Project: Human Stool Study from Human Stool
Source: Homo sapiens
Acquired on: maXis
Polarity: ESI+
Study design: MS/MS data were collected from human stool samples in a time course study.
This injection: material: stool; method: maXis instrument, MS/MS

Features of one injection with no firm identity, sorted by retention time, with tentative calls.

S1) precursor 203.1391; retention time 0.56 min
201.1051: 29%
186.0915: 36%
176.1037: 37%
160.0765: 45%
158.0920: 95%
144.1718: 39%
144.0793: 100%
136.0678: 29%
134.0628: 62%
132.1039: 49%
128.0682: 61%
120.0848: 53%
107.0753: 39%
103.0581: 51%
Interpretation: Tentative composition C9H19N2O3+. Much of the strong signal is not assigned to this ion.

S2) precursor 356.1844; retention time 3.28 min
356.1842: 100% precursor
340.1543: 29% C20H22NO4+ loss of CH4
285.1106: 26% C17H17O4+ loss of C4H9N
281.1195: 24% C18H17O3+ loss of C3H9NO
280.1117: 36% C18H16O3+•
253.0893: 23%
226.0992: 32% C15H14O2+•
163.0853: 27%
152.0715: 28% C8H10NO2+
151.0603: 24%
150.0558: 29% C8H8NO2+
134.0601: 26% C8H8NO+
130.0665: 30% C9H8N+
120.0819: 30% C8H10N+
Interpretation: Tentative composition C21H26NO4+.

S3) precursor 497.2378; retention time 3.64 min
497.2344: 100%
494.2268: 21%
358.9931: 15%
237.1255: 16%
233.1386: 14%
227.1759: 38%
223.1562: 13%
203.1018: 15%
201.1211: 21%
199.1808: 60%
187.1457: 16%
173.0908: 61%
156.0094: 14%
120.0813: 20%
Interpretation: Small ions: 120.0813 C8H10N+. Commonly read as 120.0813 (phenylalanine immonium), though other structures fit. No formula scored well. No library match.

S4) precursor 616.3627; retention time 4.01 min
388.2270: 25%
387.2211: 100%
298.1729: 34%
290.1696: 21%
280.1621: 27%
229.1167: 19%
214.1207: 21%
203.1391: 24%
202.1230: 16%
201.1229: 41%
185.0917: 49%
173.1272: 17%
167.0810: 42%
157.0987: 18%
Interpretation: No formula scored well. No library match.

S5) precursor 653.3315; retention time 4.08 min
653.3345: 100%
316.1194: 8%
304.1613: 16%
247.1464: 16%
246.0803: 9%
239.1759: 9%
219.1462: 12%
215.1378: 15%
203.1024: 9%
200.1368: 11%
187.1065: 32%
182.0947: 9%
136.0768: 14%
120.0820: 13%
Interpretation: Small ions: 136.0768 C8H10NO+, 120.0820 C8H10N+. Commonly read as 136.0768 (tyrosine immonium), 120.0820 (phenylalanine immonium), though other structures fit. No formula scored well. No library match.

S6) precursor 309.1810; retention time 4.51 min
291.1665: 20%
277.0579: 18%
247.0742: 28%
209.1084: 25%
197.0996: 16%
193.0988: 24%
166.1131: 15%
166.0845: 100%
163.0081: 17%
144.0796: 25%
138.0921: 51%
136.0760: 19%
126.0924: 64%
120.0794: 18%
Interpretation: Tentative composition C16H25N2O4+.

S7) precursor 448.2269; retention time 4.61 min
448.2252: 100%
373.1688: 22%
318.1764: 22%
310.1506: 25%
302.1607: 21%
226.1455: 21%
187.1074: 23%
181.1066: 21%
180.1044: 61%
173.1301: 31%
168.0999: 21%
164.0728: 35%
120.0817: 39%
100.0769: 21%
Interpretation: Small ions: 120.0817 C8H10N+, 100.0769 C5H10NO+. Commonly read as 120.0817 (phenylalanine immonium), though other structures fit. No formula scored well. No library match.

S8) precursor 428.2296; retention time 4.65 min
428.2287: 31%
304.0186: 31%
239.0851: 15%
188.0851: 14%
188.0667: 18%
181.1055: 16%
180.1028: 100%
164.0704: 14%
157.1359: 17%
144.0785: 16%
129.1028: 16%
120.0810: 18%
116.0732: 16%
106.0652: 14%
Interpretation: Small ions: 120.0810 C8H10N+, 106.0652 C7H8N+. Commonly read as 120.0810 (phenylalanine immonium), though other structures fit. No formula scored well. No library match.

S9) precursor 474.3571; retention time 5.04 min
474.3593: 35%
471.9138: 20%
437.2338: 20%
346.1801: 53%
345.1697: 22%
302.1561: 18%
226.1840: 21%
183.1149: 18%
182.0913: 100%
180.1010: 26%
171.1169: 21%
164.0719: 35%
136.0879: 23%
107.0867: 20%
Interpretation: Tentative composition C29H48NO4+. This ion alone may not settle the call. Much of the strong signal is not assigned to this ion.

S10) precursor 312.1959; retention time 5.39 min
312.1953: 86% precursor
285.1606: 15%
269.1373: 13%
268.1363: 26%
237.1648: 9% C18H21+ loss of C2H5NO2
213.1468: 31%
212.1430: 100% C15H18N+
210.1087: 11%
170.0956: 10% C12H12N+
169.0852: 14%
168.0804: 11% C12H10N+
136.0773: 8% C8H10NO+
126.0926: 10% C7H12NO+
120.0819: 13% C8H10N+
Interpretation: C20H26NO2+; most likely C20H25NO2 as [M+H]+. No structure assigned.

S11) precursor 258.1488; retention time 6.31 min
258.1477: 10% precursor
174.0642: 17%
173.0604: 100% C11H9O2+ loss of C5H11N
155.0626: 17%
152.1058: 5%
151.0974: 5%
146.0696: 5%
145.0652: 27% C10H9O+
131.0499: 14% C9H7O+
128.0597: 5%
127.0540: 11% C10H7+
117.0716: 16%
115.0554: 10% C9H7+
107.0479: 13%
Interpretation: Ion formula C16H20NO2+; adduct and structure open. This scan alone may not settle the call.

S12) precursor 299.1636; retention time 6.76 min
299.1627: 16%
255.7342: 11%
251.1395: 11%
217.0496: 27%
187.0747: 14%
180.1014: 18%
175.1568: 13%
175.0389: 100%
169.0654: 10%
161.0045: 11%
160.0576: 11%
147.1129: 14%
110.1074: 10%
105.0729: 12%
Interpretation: Tentative composition C19H23O3+. Much of the strong signal is not assigned to this ion.

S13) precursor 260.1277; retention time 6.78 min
260.1256: 20%
244.0862: 12%
199.1479: 12%
176.0401: 28%
175.0399: 100% C10H7O3+ loss of C5H11N
163.0381: 15% C9H7O3+ loss of C6H11N
159.0808: 19% C11H11O+
148.0410: 17% C8H6NO2+
147.0415: 13%
146.0308: 14%
145.0284: 65% C9H5O2+
118.0355: 18%
117.0336: 16% C8H5O+
115.0522: 11%
Interpretation: Tentatively Ilepcimide, O=C(C=Cc1ccc2c(c1)OCO2)N1CCCCC1 (C15H17NO3, [M+H]+).
Chance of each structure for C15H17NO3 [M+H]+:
  Ilepcimide, O=C(C=Cc1ccc2c(c1)OCO2)N1CCCCC1 0.56
  4-hydroxy-3-(1-piperidinylmethyl)-1-benzopyran-2-one, O=c1oc2ccccc2c(O)c1CN1CCCCC1 0.05
  3-(1,3-benzodioxol-5-yl)-N-cyclopentylprop-2-enamide, O=C(C=Cc1ccc2c(c1)OCO2)NC1CCCC1 0.04
  not listed 0.35

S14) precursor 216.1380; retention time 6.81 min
216.1360: 37%
210.1227: 10%
196.8543: 8%
181.9724: 9%
176.9292: 8%
172.9541: 8%
149.0600: 8%
148.9751: 9%
132.0527: 13%
131.0490: 100% C9H7O+ loss of C5H11N
120.0589: 9%
107.0544: 10%
104.0588: 8%
103.0554: 68% C8H7+
Interpretation: Tentative composition C14H18NO+.

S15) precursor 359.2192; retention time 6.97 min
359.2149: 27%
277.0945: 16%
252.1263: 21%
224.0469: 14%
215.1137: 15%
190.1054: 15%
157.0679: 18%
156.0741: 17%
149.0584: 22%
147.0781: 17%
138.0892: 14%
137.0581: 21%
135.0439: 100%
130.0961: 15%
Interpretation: No formula scored well. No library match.

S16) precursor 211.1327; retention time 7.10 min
165.1279: 32% C11H17O+ loss of CH2O2
158.1020: 16%
151.1118: 24% C10H15O+ loss of C2H4O2
147.1175: 86% C11H15+ loss of CH2O2 + H2O
145.1042: 24%
137.0584: 16%
133.0999: 100%
131.0860: 31% C10H11+ loss of C2H8O3
123.0821: 20%
119.0859: 20% C9H11+ loss of C3H8O3
109.0633: 32%
105.0705: 50% C8H9+
95.0503: 17% C6H7O+
91.0548: 21% C7H7+
Interpretation: C12H19O3+; most likely C12H18O3 as [M+H]+. No structure assigned. This scan alone may not settle the call.
Chance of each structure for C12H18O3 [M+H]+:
  Jasmonic acid, CCC=CCC1C(=O)CCC1CC(=O)O 0.15
  not listed 0.85

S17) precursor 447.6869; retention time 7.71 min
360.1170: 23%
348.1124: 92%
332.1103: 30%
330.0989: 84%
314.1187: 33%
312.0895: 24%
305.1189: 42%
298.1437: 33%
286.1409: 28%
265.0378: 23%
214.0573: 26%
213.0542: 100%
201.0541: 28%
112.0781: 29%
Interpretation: No formula scored well. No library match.

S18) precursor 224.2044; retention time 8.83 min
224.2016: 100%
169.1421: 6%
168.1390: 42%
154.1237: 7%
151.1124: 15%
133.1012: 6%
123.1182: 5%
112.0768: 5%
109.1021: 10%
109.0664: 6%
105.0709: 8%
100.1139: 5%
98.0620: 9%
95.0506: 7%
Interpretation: No formula scored well. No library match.

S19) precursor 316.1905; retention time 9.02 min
316.1949: 15% precursor
231.1026: 8% C14H15O3+ loss of C5H11N
213.0904: 7% C14H13O2+
194.1530: 11% C12H20NO+
189.0938: 7%
187.0764: 12% C12H11O2+
159.0788: 7%
155.0846: 6%
149.0596: 6% C9H9O2+
147.1135: 8%
136.0479: 9%
135.0443: 100% C8H7O2+
113.0851: 6%
112.0787: 16%
Interpretation: C19H26NO3+; most likely C19H25NO3 as [M+H]+. No structure assigned. This scan alone may not settle the call.

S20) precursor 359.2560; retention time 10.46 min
359.2566: 20% precursor
339.2207: 52%
321.2108: 35%
265.2526: 23%
247.2419: 20%
177.1606: 21%
167.1423: 16%
163.1487: 14% C12H19+
149.1331: 17% C11H17+
136.0461: 16%
135.0449: 100% C8H7O2+
121.1030: 19%
109.1020: 19% C8H13+
107.0839: 24%
Interpretation: Tentative composition C21H36NaO3+. This ion alone may not settle the call.

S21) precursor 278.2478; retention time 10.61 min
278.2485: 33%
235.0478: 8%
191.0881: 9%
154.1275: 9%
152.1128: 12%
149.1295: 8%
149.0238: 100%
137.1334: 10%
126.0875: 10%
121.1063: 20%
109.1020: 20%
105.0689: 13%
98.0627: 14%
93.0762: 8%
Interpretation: Tentative composition C18H32NO+. Much of the strong signal is not assigned to this ion.

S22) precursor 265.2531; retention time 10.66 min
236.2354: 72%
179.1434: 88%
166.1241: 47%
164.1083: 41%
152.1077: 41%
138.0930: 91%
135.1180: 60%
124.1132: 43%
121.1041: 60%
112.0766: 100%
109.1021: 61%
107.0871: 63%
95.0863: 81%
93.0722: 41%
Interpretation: Ion formula C18H33O+; adduct and structure open.

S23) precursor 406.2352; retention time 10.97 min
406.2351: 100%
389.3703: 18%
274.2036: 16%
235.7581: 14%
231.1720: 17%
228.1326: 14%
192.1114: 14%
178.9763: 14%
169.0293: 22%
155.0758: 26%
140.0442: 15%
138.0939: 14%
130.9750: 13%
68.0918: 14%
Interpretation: Ion formula C24H33NNaO3+; adduct and structure open. This ion alone may not settle the call. Much of the strong signal is not assigned to this ion.

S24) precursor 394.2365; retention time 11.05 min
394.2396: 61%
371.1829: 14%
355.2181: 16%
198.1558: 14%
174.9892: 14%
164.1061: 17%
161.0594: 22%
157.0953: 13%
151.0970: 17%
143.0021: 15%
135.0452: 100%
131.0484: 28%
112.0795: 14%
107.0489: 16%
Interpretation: Tentative composition C23H33NNaO3+. This ion alone may not settle the call.

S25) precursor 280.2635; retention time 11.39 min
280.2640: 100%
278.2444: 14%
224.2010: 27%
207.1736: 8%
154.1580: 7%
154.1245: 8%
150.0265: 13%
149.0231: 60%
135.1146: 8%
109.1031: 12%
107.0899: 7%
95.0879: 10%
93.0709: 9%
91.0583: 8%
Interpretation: Tentative composition C18H34NO+.

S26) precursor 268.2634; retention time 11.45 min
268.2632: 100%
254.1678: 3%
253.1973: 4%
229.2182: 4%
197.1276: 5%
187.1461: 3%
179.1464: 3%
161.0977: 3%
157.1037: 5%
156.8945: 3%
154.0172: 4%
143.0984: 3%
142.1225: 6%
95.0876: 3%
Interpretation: Tentative composition C17H34NO+.

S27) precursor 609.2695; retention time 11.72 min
609.2710: 100% precursor
593.2785: 13%
592.2687: 12% C35H36N4O5+•
591.2597: 28% C35H35N4O5+ loss of H2O
560.2300: 7%
559.2388: 18% C34H31N4O4+ loss of CH6O2
551.2610: 9%
550.2589: 24%
533.2439: 8%
532.2504: 7%
531.2418: 16% C33H31N4O3+ loss of C2H6O3
515.2471: 8%
476.2169: 6%
165.0920: 10% C10H13O2+
Interpretation: Tentative composition C35H37N4O6+. Class: Tetrapyrroles and derivatives.

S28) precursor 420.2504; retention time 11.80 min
420.2465: 28%
354.1866: 10%
243.1088: 9%
213.0393: 9%
191.1015: 14%
174.9911: 12%
166.0945: 27%
165.1222: 9%
165.0920: 100% C10H13O2+
155.0204: 8%
147.1151: 8%
137.0996: 9%
123.1163: 8% C9H15+
121.0344: 9%
Interpretation: C25H35NNaO3+; most likely C25H35NO3 as [M+Na]+. No structure assigned. This ion alone may not settle the call.

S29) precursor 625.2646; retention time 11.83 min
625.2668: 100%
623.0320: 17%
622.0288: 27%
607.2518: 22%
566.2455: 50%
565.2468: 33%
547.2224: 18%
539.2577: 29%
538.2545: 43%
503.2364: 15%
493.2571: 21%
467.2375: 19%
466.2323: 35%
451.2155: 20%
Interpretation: Neutral losses: C2H4O2 to 565.2468, C6H6 to 547.2224. No formula scored well. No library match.
